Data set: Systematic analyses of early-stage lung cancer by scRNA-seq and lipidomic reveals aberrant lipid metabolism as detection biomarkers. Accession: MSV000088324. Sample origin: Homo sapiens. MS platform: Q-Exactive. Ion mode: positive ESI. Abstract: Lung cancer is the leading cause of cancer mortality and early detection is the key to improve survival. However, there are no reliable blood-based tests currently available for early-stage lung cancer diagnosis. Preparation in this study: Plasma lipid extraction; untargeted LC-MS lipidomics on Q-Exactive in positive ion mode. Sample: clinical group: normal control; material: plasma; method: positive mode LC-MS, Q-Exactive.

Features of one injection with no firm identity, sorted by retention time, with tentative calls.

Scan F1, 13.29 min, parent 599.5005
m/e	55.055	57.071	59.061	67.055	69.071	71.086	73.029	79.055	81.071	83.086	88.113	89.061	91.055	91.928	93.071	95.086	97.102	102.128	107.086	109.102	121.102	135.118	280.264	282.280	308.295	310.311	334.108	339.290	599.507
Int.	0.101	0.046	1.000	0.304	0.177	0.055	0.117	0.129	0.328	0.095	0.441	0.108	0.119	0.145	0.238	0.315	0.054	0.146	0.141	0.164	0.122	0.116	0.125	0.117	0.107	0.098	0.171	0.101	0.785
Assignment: Tentative composition C39H67O4+. Another ion of the same compound would help confirm this.
Fragment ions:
55.055: C4H7+
57.071: C4H9+
67.055: C5H7+
69.071: C5H9+
71.086: C5H11+
73.029: C3H5O2+
79.055: C6H7+
81.071: C6H9+
83.086: C6H11+
91.055: C7H7+
93.071: C7H9+
95.086: C7H11+
97.102: C7H13+
107.086: C8H11+
109.102: C8H13+
121.102: C9H13+
135.118: C10H15+
339.290: C21H39O3+
599.507: C39H67O4+ (precursor)

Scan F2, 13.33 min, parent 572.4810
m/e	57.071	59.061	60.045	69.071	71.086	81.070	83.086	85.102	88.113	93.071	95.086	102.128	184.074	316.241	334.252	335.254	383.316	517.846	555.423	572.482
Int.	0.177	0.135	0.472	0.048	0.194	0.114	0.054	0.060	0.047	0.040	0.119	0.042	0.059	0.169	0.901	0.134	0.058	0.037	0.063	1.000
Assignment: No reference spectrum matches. Formula candidates: C33H67NO4P+ 0.17. Fragments with one fitting formula: 95.086 C7H11+, 88.113 C5H14N+, 85.102 C6H13+, 83.086 C6H11+, 81.070 C6H9+, 71.086 C5H11+, 69.071 C5H9+, 60.045 C2H6NO+, 59.061 C2H7N2+, 57.071 C4H9+.

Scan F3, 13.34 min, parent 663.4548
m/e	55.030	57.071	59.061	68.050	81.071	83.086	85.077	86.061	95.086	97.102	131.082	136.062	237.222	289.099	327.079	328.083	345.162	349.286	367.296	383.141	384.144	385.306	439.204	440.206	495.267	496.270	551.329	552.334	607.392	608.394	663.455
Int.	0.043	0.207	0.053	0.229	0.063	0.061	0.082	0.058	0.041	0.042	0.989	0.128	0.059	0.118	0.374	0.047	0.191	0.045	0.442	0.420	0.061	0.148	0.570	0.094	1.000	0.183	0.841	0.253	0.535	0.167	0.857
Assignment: Tentatively Tris(2,4-di-tert-butylphenyl)phosphate, CC(C)(C)c1ccc(OP(=O)(Oc2ccc(C(C)(C)C)cc2C(C)(C)C)Oc2ccc(C(C)(C)C)cc2C(C)(C)C)c(C(C)(C)C)c1 or a related isomer (C42H63O4P, [M+H]+).
Chance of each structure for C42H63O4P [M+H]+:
Tris(2,4-di-tert-butylphenyl)phosphate, CC(C)(C)c1ccc(OP(=O)(Oc2ccc(C(C)(C)C)cc2C(C)(C)C)Oc2ccc(C(C)(C)C)cc2C(C)(C)C)c(C(C)(C)C)c1 (0.29)
tris(2,5-ditert-butylphenyl) phosphate, CC(C)(C)c1ccc(C(C)(C)C)c(OP(=O)(Oc2cc(C(C)(C)C)ccc2C(C)(C)C)Oc2cc(C(C)(C)C)ccc2C(C)(C)C)c1 (0.04)
tris(3,5-ditert-butylphenyl) phosphate, CC(C)(C)c1cc(OP(=O)(Oc2cc(C(C)(C)C)cc(C(C)(C)C)c2)Oc2cc(C(C)(C)C)cc(C(C)(C)C)c2)cc(C(C)(C)C)c1 (0.04)
tris(3,4-ditert-butylphenyl) phosphate, CC(C)(C)c1ccc(OP(=O)(Oc2ccc(C(C)(C)C)c(C(C)(C)C)c2)Oc2ccc(C(C)(C)C)c(C(C)(C)C)c2)cc1C(C)(C)C (0.04)
something else (0.59)
Fragment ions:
57.071: C4H9+
81.071: C6H9+
83.086: C6H11+
95.086: C7H11+
97.102: C7H13+
237.222: C16H29O+
289.099: C16H18O3P+
327.079: C18H16O4P+
345.162: C20H26O3P+
349.286: C19H42O3P+
383.141: C22H24O4P+
439.204: C26H32O4P+
495.267: C30H40O4P+
551.329: C34H48O4P+
607.392: C38H56O4P+
663.455: C42H64O4P+ (precursor)
